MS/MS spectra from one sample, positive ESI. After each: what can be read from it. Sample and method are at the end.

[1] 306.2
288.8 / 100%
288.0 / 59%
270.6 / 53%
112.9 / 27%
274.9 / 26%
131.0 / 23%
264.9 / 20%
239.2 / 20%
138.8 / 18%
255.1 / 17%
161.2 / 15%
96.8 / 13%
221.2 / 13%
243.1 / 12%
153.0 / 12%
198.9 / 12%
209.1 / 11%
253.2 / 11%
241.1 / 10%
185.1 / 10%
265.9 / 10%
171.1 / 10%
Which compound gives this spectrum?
Tentative composition C14H28NO6+. The call may need more than this one scan. Retention 59.9 min. Collision energy 35.

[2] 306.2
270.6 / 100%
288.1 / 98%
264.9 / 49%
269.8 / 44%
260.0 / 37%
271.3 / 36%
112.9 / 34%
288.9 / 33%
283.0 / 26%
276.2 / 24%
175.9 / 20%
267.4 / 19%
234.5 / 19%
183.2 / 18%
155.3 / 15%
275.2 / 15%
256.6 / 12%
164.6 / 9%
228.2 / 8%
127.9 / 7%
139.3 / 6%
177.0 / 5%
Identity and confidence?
Tentative composition C14H28NO6+. The call may need more than this one scan. Retention 60.3 min. Collision energy 35.

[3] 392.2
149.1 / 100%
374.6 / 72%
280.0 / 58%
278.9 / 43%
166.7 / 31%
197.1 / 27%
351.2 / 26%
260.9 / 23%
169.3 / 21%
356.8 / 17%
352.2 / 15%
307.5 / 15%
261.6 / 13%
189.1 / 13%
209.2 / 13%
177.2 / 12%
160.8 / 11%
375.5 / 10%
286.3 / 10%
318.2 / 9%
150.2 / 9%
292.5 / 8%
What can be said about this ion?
Tentative composition C18H34NO8+. The call may need more than this one scan. The spectrum may be mixed. Retention 60.5 min. Collision energy 35.

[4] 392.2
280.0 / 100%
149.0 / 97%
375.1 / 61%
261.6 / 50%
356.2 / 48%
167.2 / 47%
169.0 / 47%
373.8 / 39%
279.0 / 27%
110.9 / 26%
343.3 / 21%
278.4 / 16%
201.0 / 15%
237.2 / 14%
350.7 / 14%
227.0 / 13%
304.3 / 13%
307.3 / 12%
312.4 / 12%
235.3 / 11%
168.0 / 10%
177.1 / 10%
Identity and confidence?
Tentative composition C18H34NO8+. The call may need more than this one scan. The spectrum may be mixed. Retention 60.6 min. Collision energy 35.

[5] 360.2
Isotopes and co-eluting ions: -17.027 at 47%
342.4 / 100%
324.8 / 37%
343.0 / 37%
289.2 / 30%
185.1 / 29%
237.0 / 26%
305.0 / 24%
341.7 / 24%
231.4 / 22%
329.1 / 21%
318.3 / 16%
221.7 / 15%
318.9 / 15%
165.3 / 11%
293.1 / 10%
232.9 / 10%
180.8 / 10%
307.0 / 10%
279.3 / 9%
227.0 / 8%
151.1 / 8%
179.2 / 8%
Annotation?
Tentative composition C18H34NO6+. The call may need more than this one scan. Retention 60.6 min. Collision energy 35.

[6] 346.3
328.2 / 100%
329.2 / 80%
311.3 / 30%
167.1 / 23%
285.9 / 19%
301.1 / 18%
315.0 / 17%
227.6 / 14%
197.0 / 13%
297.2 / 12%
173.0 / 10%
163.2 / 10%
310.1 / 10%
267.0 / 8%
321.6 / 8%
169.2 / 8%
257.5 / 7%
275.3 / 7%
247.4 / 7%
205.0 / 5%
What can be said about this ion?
Tentative composition C18H36NO5+. The call may need more than this one scan. Retention 61.2 min. Collision energy 35.

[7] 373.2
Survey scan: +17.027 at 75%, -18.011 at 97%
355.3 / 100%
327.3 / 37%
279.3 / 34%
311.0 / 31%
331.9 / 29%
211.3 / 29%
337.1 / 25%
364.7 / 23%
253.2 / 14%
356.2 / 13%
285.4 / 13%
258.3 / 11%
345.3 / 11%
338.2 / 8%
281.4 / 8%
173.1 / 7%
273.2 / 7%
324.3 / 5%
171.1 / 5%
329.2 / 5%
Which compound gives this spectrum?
Tentative composition C23H33O4+. The call may need more than this one scan. Retention 61.4 min. Collision energy 35.

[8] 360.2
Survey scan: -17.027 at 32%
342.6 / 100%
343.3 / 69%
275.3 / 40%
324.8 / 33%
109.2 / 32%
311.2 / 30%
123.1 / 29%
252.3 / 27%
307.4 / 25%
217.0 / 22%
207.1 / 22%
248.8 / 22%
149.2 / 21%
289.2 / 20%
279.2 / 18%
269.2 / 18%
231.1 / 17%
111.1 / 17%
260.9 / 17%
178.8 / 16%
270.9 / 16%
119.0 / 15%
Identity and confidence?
Tentative composition C18H34NO6+. The call may need more than this one scan. Retention 61.5 min. Collision energy 35.

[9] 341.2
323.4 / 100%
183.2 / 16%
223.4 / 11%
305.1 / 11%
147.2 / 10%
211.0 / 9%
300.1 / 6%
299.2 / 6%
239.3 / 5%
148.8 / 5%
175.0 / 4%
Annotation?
Tentative composition C23H33O2+. The call may need more than this one scan. Retention 61.6 min. Collision energy 35.

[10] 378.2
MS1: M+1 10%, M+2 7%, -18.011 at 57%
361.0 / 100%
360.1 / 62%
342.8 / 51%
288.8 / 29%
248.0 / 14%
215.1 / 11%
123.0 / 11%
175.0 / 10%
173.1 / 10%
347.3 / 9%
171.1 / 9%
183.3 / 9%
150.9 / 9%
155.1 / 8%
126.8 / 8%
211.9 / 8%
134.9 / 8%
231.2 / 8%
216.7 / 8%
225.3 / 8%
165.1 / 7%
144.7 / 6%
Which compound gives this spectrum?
Tentative composition C18H36NO7+. The call may need more than this one scan. Retention 61.8 min. Collision energy 35.

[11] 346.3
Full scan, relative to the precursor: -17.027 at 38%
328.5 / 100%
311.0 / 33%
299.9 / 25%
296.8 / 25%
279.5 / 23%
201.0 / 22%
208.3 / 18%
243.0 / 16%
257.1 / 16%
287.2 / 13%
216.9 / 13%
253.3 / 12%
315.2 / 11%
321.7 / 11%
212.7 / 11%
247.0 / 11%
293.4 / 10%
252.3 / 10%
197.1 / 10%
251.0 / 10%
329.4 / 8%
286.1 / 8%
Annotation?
Tentative composition C18H36NO5+. The call may need more than this one scan. Retention 61.9 min. Collision energy 35.

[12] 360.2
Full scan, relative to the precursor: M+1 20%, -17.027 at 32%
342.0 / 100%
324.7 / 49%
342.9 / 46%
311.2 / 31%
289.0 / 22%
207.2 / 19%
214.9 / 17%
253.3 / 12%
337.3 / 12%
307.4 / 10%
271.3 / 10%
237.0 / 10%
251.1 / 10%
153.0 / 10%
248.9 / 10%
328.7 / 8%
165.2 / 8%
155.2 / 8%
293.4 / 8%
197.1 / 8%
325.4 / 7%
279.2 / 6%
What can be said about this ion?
Tentative composition C18H34NO6+. The call may need more than this one scan. Retention 61.9 min. Collision energy 35.

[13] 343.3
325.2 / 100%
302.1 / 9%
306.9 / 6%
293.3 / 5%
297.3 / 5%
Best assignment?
Tentative composition C20H39O2S+. The call may need more than this one scan. Retention 62.2 min. Collision energy 35.

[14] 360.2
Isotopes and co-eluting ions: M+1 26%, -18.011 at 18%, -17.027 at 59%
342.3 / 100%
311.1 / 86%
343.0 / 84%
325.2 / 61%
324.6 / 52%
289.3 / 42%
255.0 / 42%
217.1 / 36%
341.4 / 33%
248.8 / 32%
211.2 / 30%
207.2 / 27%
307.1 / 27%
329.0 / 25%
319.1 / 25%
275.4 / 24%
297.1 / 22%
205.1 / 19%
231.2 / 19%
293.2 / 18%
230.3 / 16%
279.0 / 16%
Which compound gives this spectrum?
Tentative composition C18H34NO6+. The call may need more than this one scan. Retention 62.3 min. Collision energy 35.

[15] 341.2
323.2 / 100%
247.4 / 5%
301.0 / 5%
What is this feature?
Tentative composition C23H33O2+. The call may need more than this one scan. Retention 62.4 min. Collision energy 35.

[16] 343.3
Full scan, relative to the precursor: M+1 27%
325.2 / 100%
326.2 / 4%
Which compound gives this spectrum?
Tentative composition C20H39O2S+. The call may need more than this one scan. Retention 62.6 min. Collision energy 35.

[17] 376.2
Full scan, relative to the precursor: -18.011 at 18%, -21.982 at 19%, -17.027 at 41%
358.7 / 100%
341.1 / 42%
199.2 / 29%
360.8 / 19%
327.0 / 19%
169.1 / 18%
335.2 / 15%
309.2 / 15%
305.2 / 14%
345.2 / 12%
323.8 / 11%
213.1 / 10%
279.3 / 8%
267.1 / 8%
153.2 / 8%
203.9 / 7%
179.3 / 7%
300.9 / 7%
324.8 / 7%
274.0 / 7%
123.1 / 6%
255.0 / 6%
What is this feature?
Tentative composition C18H34NO7+. The call may need more than this one scan. Retention 62.6 min. Collision energy 35.

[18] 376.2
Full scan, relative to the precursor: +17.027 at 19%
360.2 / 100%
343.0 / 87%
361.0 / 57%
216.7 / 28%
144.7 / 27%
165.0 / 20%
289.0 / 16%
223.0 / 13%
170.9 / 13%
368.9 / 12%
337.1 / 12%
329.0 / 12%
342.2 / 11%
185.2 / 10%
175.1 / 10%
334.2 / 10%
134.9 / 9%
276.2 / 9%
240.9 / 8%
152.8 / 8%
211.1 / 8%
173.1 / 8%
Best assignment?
Tentative composition C18H34NO7+. The call may need more than this one scan. Retention 62.6 min. Collision energy 35.

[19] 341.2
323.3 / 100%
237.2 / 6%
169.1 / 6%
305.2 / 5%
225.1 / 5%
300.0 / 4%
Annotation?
Tentative composition C23H33O2+. The call may need more than this one scan. Retention 62.8 min. Collision energy 35.

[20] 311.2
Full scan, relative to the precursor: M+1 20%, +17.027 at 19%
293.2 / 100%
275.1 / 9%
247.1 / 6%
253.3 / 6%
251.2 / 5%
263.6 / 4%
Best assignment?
Tentative composition C18H31O4+. The call may need more than this one scan. Retention 62.8 min. Collision energy 35.

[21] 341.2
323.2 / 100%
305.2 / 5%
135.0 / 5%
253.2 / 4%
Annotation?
Tentative composition C23H33O2+. The call may need more than this one scan. Retention 62.9 min. Collision energy 35.

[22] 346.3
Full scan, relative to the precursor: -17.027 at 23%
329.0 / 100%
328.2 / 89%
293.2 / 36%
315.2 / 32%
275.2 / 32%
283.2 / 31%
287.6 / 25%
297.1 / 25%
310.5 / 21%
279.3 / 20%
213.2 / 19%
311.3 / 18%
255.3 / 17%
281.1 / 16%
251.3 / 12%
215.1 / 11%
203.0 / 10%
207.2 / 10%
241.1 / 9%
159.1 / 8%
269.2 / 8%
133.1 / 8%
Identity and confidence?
Tentative composition C18H36NO5+. The call may need more than this one scan. Retention 63.0 min. Collision energy 35.

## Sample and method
Acquired on: LTQ-FT (Thermo Fisher Scientific)
Run details: a blank or control run
Title: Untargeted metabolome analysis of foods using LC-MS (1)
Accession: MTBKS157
